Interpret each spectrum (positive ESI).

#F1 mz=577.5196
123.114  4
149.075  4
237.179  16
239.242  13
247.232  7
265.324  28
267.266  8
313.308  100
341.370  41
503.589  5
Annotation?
Composition C37H69O4+; not identified further. This scan alone may not settle the call. Retention 17.7 min.

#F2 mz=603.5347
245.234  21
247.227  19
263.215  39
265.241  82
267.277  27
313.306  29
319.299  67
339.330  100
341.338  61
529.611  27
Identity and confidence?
Best ion formula, uncertain: C39H71O4+. Much of the strong signal is not assigned to this ion. Retention 17.8 min.

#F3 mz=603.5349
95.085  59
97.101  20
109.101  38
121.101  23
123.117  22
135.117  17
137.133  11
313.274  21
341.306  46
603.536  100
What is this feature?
C39H71O4+; most likely C39H72O5 as [M+H-H2O]+. No structure assigned. Class: Glycerolipids. Retention 17.9 min.
Assigned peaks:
- 603.536: C39H71O4+ (precursor)
- 341.306: C21H41O3+
- 313.274: C19H37O3+
- 137.133: C10H17+
- 135.117: C10H15+
- 123.117: C9H15+
- 121.101: C9H13+
- 109.101: C8H13+
- 97.101: C7H13+
- 95.085: C7H11+

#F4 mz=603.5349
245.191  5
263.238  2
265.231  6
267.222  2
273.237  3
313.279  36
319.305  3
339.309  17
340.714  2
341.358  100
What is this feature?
Composition C39H71O4+; not identified further. This scan alone may not settle the call. Much of the strong signal is not assigned to this ion. Retention 18.0 min.

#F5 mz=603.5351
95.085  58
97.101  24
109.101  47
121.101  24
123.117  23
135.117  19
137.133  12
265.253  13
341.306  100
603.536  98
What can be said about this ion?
Best ion formula, uncertain: C39H71O4+. Retention 18.3 min.
Assigned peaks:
- 603.536: C39H71O4+ (precursor)
- 341.306: C21H41O3+
- 265.253: C18H33O+
- 137.133: C10H17+
- 135.117: C10H15+
- 123.117: C9H15+
- 121.101: C9H13+
- 109.101: C8H13+
- 97.101: C7H13+
- 95.085: C7H11+

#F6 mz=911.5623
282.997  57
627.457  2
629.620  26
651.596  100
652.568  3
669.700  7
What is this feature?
C47H85NaO13P+; most likely C47H85O13P as [M+Na]+. No structure assigned. This scan alone may not settle the call. Retention 18.4 min.
Assigned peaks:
- 629.620: C41H82NaO2+

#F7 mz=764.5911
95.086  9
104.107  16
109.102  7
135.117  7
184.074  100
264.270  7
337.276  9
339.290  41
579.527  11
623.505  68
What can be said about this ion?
Low-mass fragments fit 135.117 C10H15+, 109.102 C8H13+, 104.107 C5H14NO+, 95.086 C7H11+. Commonly read as 104.107 (choline), though other structures fit. Formula: undetermined. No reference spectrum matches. Retention 18.6 min.

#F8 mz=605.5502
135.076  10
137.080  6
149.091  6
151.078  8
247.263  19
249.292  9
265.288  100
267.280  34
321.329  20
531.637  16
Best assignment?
Composition C39H73O4+; not identified further. This scan alone may not settle the call. Retention 19.0 min.

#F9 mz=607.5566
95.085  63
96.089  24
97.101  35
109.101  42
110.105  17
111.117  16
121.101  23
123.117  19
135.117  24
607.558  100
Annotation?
Best ion formula, uncertain: C39H73O4+. Retention 19.1 min.

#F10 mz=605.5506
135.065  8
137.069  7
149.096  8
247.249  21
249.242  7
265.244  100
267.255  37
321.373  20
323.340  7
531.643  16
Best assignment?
Best ion formula, uncertain: C39H73O4+. Much of the strong signal is not assigned to this ion. Retention 19.2 min.

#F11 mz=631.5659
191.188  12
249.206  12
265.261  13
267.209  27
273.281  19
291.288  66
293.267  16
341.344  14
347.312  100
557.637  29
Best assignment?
Composition C41H75O4+; not identified further. This scan alone may not settle the call. Retention 19.3 min.

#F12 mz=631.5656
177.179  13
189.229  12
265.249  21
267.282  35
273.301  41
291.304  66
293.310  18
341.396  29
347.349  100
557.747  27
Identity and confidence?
Composition C41H75O4+; not identified further. This scan alone may not settle the call. Much of the strong signal is not assigned to this ion. Retention 19.5 min.

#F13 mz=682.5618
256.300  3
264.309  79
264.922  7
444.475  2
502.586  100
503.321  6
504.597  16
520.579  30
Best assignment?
Composition C40H76NO7+; not identified further. This scan alone may not settle the call. Much of the strong signal is not assigned to this ion. Retention 19.5 min.

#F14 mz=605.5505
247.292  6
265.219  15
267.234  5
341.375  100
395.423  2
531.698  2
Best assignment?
Composition C39H73O4+; not identified further. This scan alone may not settle the call. Retention 19.6 min.

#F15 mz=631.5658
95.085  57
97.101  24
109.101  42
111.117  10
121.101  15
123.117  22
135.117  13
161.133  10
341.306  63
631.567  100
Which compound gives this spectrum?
C41H75O4+; most likely C41H76O5 as [M+H-H2O]+. No structure assigned. Class: Glycerolipids. Retention 19.7 min.
Assigned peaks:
- 631.567: C41H75O4+ (precursor)
- 341.306: C21H41O3+
- 161.133: C12H17+
- 135.117: C10H15+
- 123.117: C9H15+
- 121.101: C9H13+
- 111.117: C8H15+
- 109.101: C8H13+
- 97.101: C7H13+
- 95.085: C7H11+

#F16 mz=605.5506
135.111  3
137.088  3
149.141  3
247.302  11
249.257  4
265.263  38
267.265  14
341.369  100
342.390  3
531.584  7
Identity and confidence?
Composition C39H73O4+; not identified further. This scan alone may not settle the call. Much of the strong signal is not assigned to this ion. Retention 19.7 min.

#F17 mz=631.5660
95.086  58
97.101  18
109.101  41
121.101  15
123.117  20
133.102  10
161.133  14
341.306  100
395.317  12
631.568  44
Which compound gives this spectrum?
C41H75O4+; most likely C41H76O5 as [M+H-H2O]+. No structure assigned. Class: Glycerolipids. Retention 19.8 min.
Assigned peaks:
- 631.568: C41H75O4+ (precursor)
- 395.317: C24H43O4+
- 341.306: C21H41O3+
- 161.133: C12H17+
- 133.102: C10H13+
- 123.117: C9H15+
- 121.101: C9H13+
- 109.101: C8H13+
- 97.101: C7H13+
- 95.086: C7H11+

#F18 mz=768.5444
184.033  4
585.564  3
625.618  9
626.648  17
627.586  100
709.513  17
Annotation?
Composition C43H77NO8P+; not identified further. The selected precursor is its M+2 isotope peak. Retention 19.8 min.

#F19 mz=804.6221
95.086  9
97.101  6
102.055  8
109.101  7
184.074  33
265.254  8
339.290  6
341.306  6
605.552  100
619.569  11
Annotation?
Low-mass fragments fit 109.101 C8H13+, 102.055 C4H8NO2+, 97.101 C7H13+, 95.086 C7H11+. Formula: undetermined. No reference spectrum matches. Retention 20.0 min.

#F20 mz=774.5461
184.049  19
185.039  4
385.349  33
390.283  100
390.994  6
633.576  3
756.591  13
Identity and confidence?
Best ion formula, uncertain: C45H77NO7P+. This scan alone may not settle the call. Retention 20.2 min.

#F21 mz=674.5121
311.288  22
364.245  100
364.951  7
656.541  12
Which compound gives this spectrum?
Best ion formula, uncertain: C37H73NO7P+. Retention 20.5 min.

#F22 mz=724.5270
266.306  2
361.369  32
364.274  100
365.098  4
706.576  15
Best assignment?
Composition C41H75NO7P+; not identified further. Class: Glycerophospholipids. This scan alone may not settle the call. Retention 20.6 min.

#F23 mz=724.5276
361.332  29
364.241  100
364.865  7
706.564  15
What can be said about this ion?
Best ion formula, uncertain: C41H75NO7P+. Class: Glycerophospholipids. This scan alone may not settle the call. Retention 20.7 min.
Assigned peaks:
- 361.332: C21H45O4+

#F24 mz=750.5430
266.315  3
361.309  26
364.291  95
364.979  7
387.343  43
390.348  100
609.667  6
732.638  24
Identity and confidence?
Composition C43H77NO7P+; not identified further. This scan alone may not settle the call. Retention 20.8 min.

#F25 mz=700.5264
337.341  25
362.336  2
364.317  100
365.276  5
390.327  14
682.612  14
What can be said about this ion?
Composition C39H75NO7P+; not identified further. This scan alone may not settle the call. Much of the strong signal is not assigned to this ion. Retention 21.0 min.

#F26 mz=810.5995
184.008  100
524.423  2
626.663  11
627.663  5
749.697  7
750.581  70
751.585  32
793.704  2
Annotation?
A weak lead: PC 38:4, C46H84NO8P, [M+H]+. This scan alone may not settle the call. Retention 21.3 min.
Assigned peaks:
- 750.581: C44H81NO6P+ loss of C2H4O2
- 626.663: C44H84N+

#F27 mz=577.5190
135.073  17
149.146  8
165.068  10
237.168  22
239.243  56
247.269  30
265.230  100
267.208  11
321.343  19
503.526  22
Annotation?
Composition C37H69O4+; not identified further. This scan alone may not settle the call. Much of the strong signal is not assigned to this ion. Retention 21.4 min.

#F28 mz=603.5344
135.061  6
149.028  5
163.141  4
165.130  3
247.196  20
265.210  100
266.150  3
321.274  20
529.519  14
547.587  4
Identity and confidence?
Best ion formula, uncertain: C39H71O4+. Much of the strong signal is not assigned to this ion. Retention 21.5 min.

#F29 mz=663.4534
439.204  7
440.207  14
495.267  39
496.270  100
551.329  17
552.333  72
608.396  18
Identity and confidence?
Likely Tris(2,4-di-tert-butylphenyl)phosphate, CC(C)(C)c1ccc(OP(=O)(Oc2ccc(C(C)(C)C)cc2C(C)(C)C)Oc2ccc(C(C)(C)C)cc2C(C)(C)C)c(C(C)(C)C)c1 (C42H63O4P, [M+H]+). Retention 21.5 min.

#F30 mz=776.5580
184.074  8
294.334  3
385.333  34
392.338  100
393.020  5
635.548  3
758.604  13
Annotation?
Composition C45H79NO7P+; not identified further. This scan alone may not settle the call. Retention 21.9 min.

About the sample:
Organism or sample type: Homo sapiens
MS platform: LTQ Orbitrap Velos
Study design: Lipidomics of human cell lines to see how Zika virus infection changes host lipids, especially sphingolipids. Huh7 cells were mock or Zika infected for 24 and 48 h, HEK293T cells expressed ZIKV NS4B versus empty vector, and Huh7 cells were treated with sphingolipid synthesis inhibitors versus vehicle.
Sample: genotype: empty vector control; method: positive ion mode lipidomics, LC-MS/MS; strain: HEK293T cell line; material: cultured cells (lipid extract)
Data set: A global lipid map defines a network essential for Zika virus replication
